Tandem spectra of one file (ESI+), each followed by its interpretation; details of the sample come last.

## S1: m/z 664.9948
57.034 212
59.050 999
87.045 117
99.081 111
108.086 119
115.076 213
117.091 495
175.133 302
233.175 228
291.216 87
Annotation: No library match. No confident formula. Small ions: 117.091 C6H13O2+, 115.076 C6H11O2+, 99.081 C6H11O+, 87.045 C4H7O2+. Observed at 503 s.

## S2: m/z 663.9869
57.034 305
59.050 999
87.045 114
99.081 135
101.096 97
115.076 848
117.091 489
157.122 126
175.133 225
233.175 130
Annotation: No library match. No confident formula. Small ions: 117.091 C6H13O2+, 115.076 C6H11O2+, 101.096 C6H13O+, 99.081 C6H11O+, 87.045 C4H7O2+. Observed at 480 s.

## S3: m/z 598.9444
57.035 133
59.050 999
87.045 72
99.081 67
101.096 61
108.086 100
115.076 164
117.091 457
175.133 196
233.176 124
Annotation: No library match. No confident formula. Small ions: 117.091 C6H13O2+, 115.076 C6H11O2+, 101.096 C6H13O+, 99.081 C6H11O+, 87.045 C4H7O2+. Observed at 416 s.

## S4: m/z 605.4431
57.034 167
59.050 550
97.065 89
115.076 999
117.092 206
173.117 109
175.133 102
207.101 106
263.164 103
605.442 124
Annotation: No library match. No confident formula. Small ions: 117.092 C6H13O2+, 115.076 C6H11O2+, 97.065 C6H9O+. Observed at 404 s.

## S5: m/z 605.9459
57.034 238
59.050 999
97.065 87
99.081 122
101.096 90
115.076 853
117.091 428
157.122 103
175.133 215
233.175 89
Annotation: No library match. No confident formula. Small ions: 117.091 C6H13O2+, 115.076 C6H11O2+, 101.096 C6H13O+, 99.081 C6H11O+, 97.065 C6H9O+. Observed at 414 s.

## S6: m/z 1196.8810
87.045 71 C4H7O2+
99.081 127 C6H11O+
115.076 328 C6H11O2+
117.091 803 C6H13O2+
157.123 77 C9H17O2+
175.133 519 C9H19O3+
233.175 238 C12H25O4+
291.217 85
349.258 59
1196.880 999 C60H126NO21+ (precursor)
Annotation: C60H126NO21+; most likely C60H122O21 as [M+NH4]+. No structure assigned. Estimated probability 0.78. Observed at 414 s.
Ranked candidates for C60H122O21 [M+NH4]+: CC(O)COC(C)COC(C)COC(C)COC(C)COC(C)COC(C)COC(C)COC(C)COC(C)COC(C)COC(C)COC(C)COC(C)COC(C)COC(C)COC(C)COC(C)COC(C)COC(C)CO, p=0.48; not listed, p=0.52

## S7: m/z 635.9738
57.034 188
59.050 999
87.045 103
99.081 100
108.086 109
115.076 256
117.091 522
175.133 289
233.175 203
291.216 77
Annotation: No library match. No confident formula. Small ions: 117.091 C6H13O2+, 115.076 C6H11O2+, 99.081 C6H11O+, 87.045 C4H7O2+. Observed at 462 s.

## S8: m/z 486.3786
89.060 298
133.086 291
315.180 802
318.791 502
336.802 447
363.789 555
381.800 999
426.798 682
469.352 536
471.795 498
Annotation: C27H52NO6+; most likely C27H48O6 as [M+NH4]+. No structure assigned. Some main peaks are unassigned, so the spectrum may be mixed. Observed at 466 s.

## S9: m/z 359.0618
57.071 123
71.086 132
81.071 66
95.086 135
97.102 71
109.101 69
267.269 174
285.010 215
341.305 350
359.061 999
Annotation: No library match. No confident formula. Small ions: 109.101 C8H13+, 97.102 C7H13+, 95.086 C7H11+, 81.071 C6H9+, 71.086 C5H11+, 57.071 C4H9+. Observed at 419 s.

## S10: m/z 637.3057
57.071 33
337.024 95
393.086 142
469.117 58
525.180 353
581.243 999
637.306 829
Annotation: Best ion formula, uncertain: C33H51O8P2+. This ion alone may not settle the call. Observed at 394 s.

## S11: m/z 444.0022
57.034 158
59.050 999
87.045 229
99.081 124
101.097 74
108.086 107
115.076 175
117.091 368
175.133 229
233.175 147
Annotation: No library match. No confident formula. Small ions: 117.091 C6H13O2+, 115.076 C6H11O2+, 101.097 C6H13O+, 99.081 C6H11O+, 87.045 C4H7O2+. Observed at 480 s.

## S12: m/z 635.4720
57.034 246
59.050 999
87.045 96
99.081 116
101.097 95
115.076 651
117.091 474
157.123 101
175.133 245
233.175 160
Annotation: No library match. No confident formula. Small ions: 157.123 C9H17O2+, 117.091 C6H13O2+, 115.076 C6H11O2+, 101.097 C6H13O+, 99.081 C6H11O+, 87.045 C4H7O2+. Observed at 462 s.

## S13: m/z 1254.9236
87.045 55 C4H7O2+
99.081 103 C6H11O+
101.097 78 C6H13O+
115.076 232 C6H11O2+
117.091 883 C6H13O2+
157.123 71 C9H17O2+
175.133 494 C9H19O3+
233.175 267
291.216 103
1254.923 999 C63H132NO22+ (precursor)
Annotation: Likely CC(O)COC(C)COC(C)COC(C)COC(C)COC(C)COC(C)COC(C)COC(C)COC(C)COC(C)COC(C)COC(C)COC(C)COC(C)COC(C)COC(C)COC(C)COC(C)COC(C)COC(C)CO (C63H128O22, [M+NH4]+). Estimated probability 0.72. Observed at 467 s.
Ranked candidates for C63H128O22 [M+NH4]+: CC(O)COC(C)COC(C)COC(C)COC(C)COC(C)COC(C)COC(C)COC(C)COC(C)COC(C)COC(C)COC(C)COC(C)COC(C)COC(C)COC(C)COC(C)COC(C)COC(C)COC(C)CO, p=0.72; not listed, p=0.28

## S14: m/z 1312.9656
99.081 98 C6H11O+
115.076 264 C6H11O2+
117.091 790 C6H13O2+
157.123 97 C9H17O2+
175.133 514 C9H19O3+
233.175 293
291.218 108 C15H31O5+
349.262 51
465.346 56 C24H49O8+
1312.968 999 C66H138NO23+ (precursor)
Annotation: Tentatively CC(O)COC(C)COC(C)COC(C)COC(C)COC(C)COC(C)COC(C)COC(C)COC(C)COC(C)COC(C)COC(C)COC(C)COC(C)COC(C)COC(C)COC(C)COC(C)COC(C)COC(C)COC(C)CO (C66H134O23, [M+NH4]+). Estimated probability 0.61. Observed at 495 s.
Ranked candidates for C66H134O23 [M+NH4]+: CC(O)COC(C)COC(C)COC(C)COC(C)COC(C)COC(C)COC(C)COC(C)COC(C)COC(C)COC(C)COC(C)COC(C)COC(C)COC(C)COC(C)COC(C)COC(C)COC(C)COC(C)COC(C)CO, p=0.61; not listed, p=0.39

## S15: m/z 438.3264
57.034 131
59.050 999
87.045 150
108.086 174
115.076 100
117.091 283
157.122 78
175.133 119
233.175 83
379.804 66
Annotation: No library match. No confident formula. Small ions: 117.091 C6H13O2+, 115.076 C6H11O2+, 87.045 C4H7O2+. Observed at 487 s.

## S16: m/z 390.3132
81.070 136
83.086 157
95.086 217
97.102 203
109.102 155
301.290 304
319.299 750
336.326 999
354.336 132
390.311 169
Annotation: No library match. No confident formula. Small ions: 109.102 C8H13+, 97.102 C7H13+, 95.086 C7H11+, 83.086 C6H11+, 81.070 C6H9+. Observed at 490 s.

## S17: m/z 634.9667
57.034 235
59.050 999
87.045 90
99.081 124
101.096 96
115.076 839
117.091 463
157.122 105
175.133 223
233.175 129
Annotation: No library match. No confident formula. Small ions: 117.091 C6H13O2+, 115.076 C6H11O2+, 101.096 C6H13O+, 99.081 C6H11O+, 87.045 C4H7O2+. Observed at 449 s.

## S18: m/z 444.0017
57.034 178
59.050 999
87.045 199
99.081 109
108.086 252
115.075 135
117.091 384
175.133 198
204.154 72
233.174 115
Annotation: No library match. No confident formula. Small ions: 117.091 C6H13O2+, 115.075 C6H11O2+, 99.081 C6H11O+, 87.045 C4H7O2+. Observed at 505 s.

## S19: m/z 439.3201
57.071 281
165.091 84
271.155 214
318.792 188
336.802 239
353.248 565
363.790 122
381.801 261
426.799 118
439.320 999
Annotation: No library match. No confident formula. Observed at 518 s.

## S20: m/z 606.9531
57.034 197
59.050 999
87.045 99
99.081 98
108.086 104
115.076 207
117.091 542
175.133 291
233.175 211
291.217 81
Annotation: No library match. No confident formula. Small ions: 117.091 C6H13O2+, 115.076 C6H11O2+, 99.081 C6H11O+, 87.045 C4H7O2+. Observed at 437 s.

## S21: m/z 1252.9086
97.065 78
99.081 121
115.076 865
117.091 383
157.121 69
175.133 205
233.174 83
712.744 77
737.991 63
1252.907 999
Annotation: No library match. No confident formula. Small ions: 117.091 C6H13O2+, 115.076 C6H11O2+, 99.081 C6H11O+, 97.065 C6H9O+. Observed at 454 s.

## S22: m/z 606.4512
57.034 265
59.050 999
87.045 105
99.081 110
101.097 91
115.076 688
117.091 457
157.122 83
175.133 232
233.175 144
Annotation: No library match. No confident formula. Small ions: 117.091 C6H13O2+, 115.076 C6H11O2+, 101.097 C6H13O+, 99.081 C6H11O+, 87.045 C4H7O2+. Observed at 429 s.

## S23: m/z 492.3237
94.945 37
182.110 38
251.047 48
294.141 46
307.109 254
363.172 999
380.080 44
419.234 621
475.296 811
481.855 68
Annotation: Composition C28H47NO4P+; not identified further. This ion alone may not settle the call. Observed at 462 s.

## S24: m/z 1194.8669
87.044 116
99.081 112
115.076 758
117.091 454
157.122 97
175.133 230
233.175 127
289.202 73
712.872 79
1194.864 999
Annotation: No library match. No confident formula. Small ions: 117.091 C6H13O2+, 115.076 C6H11O2+, 99.081 C6H11O+, 87.044 C4H7O2+. Observed at 421 s.

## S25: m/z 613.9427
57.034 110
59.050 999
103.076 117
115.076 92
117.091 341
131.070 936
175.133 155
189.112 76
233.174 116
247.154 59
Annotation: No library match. No confident formula. Small ions: 131.070 C6H11O3+, 117.091 C6H13O2+, 115.076 C6H11O2+, 103.076 C5H11O2+. Observed at 392 s.

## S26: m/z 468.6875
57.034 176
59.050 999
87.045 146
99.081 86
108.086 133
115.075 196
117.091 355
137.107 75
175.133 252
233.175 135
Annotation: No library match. No confident formula. Small ions: 117.091 C6H13O2+, 115.075 C6H11O2+, 99.081 C6H11O+, 87.045 C4H7O2+. Observed at 519 s.

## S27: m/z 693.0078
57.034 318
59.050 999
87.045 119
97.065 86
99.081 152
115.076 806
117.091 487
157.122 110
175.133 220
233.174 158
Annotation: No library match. No confident formula. Small ions: 117.091 C6H13O2+, 115.076 C6H11O2+, 99.081 C6H11O+, 97.065 C6H9O+, 87.045 C4H7O2+. Observed at 506 s.

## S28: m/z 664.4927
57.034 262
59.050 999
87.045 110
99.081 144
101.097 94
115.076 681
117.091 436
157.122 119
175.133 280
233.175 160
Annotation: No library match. No confident formula. Small ions: 117.091 C6H13O2+, 115.076 C6H11O2+, 101.097 C6H13O+, 99.081 C6H11O+, 87.045 C4H7O2+. Observed at 489 s.

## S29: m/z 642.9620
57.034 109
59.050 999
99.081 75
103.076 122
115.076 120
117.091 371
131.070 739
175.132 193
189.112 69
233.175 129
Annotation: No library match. No confident formula. Small ions: 131.070 C6H11O3+, 117.091 C6H13O2+, 115.076 C6H11O2+, 103.076 C5H11O2+, 99.081 C6H11O+. Observed at 423 s.

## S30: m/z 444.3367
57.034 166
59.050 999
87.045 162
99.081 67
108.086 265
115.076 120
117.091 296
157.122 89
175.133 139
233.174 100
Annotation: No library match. No confident formula. Small ions: 117.091 C6H13O2+, 115.076 C6H11O2+, 99.081 C6H11O+, 87.045 C4H7O2+. Observed at 504 s.

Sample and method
Source: Natronolimnobius baerhuensis
Instrument: Q Exactive
Sample: material: archaeal cells, intact polar lipids; strain: JCM 12253
Data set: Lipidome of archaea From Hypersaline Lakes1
Keywords: hypersaline lakes, lipids, archaea, sulfur-respiring haloarchaea
Repository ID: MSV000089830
